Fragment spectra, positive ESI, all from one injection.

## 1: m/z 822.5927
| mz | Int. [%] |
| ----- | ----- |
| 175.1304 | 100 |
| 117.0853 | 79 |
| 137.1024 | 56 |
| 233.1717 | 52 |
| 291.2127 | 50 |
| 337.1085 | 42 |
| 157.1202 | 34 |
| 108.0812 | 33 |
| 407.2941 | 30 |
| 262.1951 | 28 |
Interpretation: Fragments with one fitting formula: 108.0812 C7H10N+. It comes off at 6.4 min.

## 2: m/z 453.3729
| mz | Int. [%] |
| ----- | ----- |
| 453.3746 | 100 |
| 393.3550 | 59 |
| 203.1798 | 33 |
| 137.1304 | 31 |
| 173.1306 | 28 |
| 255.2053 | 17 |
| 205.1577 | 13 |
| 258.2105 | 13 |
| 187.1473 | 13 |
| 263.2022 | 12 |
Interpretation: Ion formula probably C31H49O2+. It comes off at 6.4 min.

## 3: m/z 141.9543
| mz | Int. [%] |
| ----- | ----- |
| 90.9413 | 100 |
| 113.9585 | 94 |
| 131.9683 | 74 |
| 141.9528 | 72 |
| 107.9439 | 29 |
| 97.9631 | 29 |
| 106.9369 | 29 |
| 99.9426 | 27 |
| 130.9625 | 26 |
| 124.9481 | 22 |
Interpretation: Reads as inorganic or metal-containing ion. It comes off at 7.6 min.

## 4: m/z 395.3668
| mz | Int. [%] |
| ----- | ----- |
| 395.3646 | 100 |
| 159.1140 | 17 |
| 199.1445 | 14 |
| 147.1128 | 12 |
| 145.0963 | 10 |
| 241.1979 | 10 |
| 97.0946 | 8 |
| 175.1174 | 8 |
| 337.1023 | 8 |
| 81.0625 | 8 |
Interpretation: Ion formula probably C29H47+. This scan alone may not settle the call. It comes off at 6.7 min.

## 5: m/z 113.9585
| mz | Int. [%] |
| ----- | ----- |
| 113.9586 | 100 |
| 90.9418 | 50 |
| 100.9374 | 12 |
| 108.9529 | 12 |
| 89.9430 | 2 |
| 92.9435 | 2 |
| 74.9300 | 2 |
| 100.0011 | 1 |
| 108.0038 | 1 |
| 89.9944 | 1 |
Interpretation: Reads as inorganic or metal-containing ion. This scan alone may not settle the call. It comes off at 7.5 min.

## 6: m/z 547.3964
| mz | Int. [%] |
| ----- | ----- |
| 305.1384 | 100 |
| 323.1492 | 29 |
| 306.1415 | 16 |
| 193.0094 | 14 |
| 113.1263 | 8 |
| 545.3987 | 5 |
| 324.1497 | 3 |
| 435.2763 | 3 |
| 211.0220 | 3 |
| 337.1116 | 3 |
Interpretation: C33H55O6+; most likely C33H54O6 as [M+H]+. No structure assigned. This scan alone may not settle the call. It comes off at 7.2 min.
Peak formulas, by exact mass: 323.1492: C17H23O6+ | 305.1384: C17H21O5+
Chance of each structure for C33H54O6 [M+H]+: Tris(2-ethylhexyl)trimellitate, CCCCC(CC)COC(=O)c1ccc(C(=O)OCC(CC)CCCC)c(C(=O)OCC(CC)CCCC)c1 (20%) | trioctyl benzene-1,2,4-tricarboxylate, CCCCCCCCOC(=O)c1ccc(C(=O)OCCCCCCCC)c(C(=O)OCCCCCCCC)c1 (17%) | CCCCCC(C)COC(=O)c1ccc(C(=O)OCCC(C)CCCC)c(C(=O)OCCCCC(C)CC)c1 (3%) | trioctan-2-yl benzene-1,2,4-tricarboxylate, CCCCCCC(C)OC(=O)c1ccc(C(=O)OC(C)CCCCCC)c(C(=O)OC(C)CCCCCC)c1 (3%) | other (57%)

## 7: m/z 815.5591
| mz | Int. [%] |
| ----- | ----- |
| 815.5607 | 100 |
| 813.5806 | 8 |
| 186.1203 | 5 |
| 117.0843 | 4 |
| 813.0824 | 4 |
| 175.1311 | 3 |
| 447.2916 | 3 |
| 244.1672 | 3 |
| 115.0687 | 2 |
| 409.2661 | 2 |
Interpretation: Ion formula probably C46H81NaO8P+. Another ion of the same compound would help confirm this. It comes off at 6.4 min.

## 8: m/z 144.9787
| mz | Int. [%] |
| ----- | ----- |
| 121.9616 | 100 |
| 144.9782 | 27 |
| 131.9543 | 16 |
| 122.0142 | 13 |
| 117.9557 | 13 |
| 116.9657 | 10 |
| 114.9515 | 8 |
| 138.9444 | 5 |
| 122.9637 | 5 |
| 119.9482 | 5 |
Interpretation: Reads as inorganic or metal-containing ion. This scan alone may not settle the call. It comes off at 7.5 min.

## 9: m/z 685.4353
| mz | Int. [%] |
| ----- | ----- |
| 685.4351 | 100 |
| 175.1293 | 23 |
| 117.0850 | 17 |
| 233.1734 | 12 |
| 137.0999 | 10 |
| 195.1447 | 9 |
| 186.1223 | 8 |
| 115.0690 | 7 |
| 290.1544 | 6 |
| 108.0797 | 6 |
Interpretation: Ion formula C42H63NaO4P+; adduct and structure open. Another ion of the same compound would help confirm this. It comes off at 6.3 min.

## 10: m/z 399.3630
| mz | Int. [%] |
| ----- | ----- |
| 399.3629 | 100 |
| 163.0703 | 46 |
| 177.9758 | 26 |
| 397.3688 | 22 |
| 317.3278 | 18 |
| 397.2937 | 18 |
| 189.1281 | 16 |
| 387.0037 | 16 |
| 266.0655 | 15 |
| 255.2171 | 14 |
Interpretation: Ion formula probably C28H47O+. This scan alone may not settle the call. It comes off at 7.0 min.

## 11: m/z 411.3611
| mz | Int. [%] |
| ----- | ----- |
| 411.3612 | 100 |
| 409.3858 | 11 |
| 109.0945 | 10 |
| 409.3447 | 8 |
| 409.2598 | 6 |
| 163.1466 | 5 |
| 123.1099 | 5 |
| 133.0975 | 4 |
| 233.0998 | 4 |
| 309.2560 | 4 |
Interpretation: Ion formula probably C29H47O+. This scan alone may not settle the call. It comes off at 6.6 min.

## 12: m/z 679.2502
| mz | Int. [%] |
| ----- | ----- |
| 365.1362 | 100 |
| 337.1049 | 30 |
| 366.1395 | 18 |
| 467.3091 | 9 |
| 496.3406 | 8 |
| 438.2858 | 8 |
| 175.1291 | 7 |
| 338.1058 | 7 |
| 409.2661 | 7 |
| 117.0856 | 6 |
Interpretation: No confident match or formula. It comes off at 6.4 min.

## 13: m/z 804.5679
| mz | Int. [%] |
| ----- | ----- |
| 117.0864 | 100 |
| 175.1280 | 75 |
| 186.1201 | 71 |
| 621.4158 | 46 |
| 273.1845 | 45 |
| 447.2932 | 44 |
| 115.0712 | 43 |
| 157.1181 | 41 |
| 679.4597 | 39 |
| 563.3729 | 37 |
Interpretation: Ion formula probably C45H79N3O7P+. Another ion of the same compound would help confirm this. It comes off at 6.3 min.

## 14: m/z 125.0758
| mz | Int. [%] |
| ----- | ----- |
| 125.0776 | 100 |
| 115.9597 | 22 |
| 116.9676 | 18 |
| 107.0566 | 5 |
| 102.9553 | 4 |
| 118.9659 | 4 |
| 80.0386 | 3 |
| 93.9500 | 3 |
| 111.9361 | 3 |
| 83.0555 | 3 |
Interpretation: Reads as inorganic or metal-containing ion. It comes off at 7.5 min.

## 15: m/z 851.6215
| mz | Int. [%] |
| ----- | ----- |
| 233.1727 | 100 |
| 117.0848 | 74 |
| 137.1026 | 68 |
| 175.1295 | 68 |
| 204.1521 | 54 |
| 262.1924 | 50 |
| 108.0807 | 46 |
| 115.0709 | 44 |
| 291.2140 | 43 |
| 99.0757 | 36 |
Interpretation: Fragments with one fitting formula: 108.0807 C7H10N+. It comes off at 6.7 min.

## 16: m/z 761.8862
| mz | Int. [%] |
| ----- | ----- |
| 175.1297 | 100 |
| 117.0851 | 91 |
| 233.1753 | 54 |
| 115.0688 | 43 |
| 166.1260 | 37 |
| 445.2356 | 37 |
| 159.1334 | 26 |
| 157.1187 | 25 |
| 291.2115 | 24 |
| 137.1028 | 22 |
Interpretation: No annotation. It comes off at 7.2 min.

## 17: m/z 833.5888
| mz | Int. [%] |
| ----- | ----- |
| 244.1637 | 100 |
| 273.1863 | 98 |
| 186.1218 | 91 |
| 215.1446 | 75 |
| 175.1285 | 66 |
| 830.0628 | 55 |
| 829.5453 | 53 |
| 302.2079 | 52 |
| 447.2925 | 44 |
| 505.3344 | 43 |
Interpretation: A weak lead: PC 40:7, C48H82NO8P, [M+H]+. What was isolated is the M+1 isotope of that ion. It comes off at 6.5 min.

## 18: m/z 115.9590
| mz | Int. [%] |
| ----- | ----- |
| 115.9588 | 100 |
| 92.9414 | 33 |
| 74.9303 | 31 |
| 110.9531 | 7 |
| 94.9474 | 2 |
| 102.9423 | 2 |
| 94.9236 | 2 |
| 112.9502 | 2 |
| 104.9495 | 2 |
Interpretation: Reads as inorganic or metal-containing ion. It comes off at 7.5 min.

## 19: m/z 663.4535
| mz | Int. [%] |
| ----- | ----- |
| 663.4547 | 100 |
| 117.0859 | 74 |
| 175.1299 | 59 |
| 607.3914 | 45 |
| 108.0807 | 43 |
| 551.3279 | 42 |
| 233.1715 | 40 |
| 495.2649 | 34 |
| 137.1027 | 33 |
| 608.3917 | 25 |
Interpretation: Ion formula C42H64O4P+; adduct and structure open. This scan alone may not settle the call. Some main peaks are unassigned, so the spectrum may be mixed. It comes off at 6.3 min.

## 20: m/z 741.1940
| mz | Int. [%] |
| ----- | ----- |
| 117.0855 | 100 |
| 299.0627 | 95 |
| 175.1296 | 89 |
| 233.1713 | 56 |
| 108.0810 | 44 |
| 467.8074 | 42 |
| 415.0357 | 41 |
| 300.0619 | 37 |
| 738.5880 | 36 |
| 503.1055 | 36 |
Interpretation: Reads as siloxane background ion. This scan alone may not settle the call. It comes off at 6.4 min.

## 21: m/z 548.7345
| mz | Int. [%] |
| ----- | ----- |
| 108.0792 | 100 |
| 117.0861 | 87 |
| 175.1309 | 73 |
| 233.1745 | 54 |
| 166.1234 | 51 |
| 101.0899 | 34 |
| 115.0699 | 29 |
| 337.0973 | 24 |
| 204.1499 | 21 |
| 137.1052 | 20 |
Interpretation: Fragments with one fitting formula: 166.1234 C10H16NO+. It comes off at 6.5 min.

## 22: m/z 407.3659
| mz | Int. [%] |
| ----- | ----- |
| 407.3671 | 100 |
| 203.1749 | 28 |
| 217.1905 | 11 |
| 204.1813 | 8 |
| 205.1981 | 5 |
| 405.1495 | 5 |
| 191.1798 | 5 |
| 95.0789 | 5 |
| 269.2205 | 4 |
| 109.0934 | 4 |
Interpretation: Ion formula probably C30H47+. This scan alone may not settle the call. It comes off at 6.4 min.

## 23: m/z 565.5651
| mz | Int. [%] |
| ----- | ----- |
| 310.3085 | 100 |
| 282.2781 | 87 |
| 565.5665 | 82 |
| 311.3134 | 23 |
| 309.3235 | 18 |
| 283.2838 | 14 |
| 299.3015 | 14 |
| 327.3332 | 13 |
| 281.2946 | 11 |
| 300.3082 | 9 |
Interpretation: [M+H]+ of C36H72N2O2; probably N-[2-(hexadecanoylamino)ethyl]octadecanamide, CCCCCCCCCCCCCCCCCC(=O)NCCNC(=O)CCCCCCCCCCCCCCC or a near isomer. It comes off at 7.4 min.
Peak formulas, by exact mass: 565.5665: C36H73N2O2+ (precursor) | 327.3332: C20H43N2O+ | 310.3085: C20H40NO+ | 309.3235: C20H41N2+ | 299.3015: C18H39N2O+ | 282.2781: C18H36NO+ | 281.2946: C18H37N2+
Chance of each structure for C36H72N2O2 [M+H]+: N-[2-(hexadecanoylamino)ethyl]octadecanamide, CCCCCCCCCCCCCCCCCC(=O)NCCNC(=O)CCCCCCCCCCCCCCC (72%) | other (28%)

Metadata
Source: Homo sapiens
Acquired on: maXis
Sample: clinical group: healthy; material: skin
Study: DrugMetabolism
Tags: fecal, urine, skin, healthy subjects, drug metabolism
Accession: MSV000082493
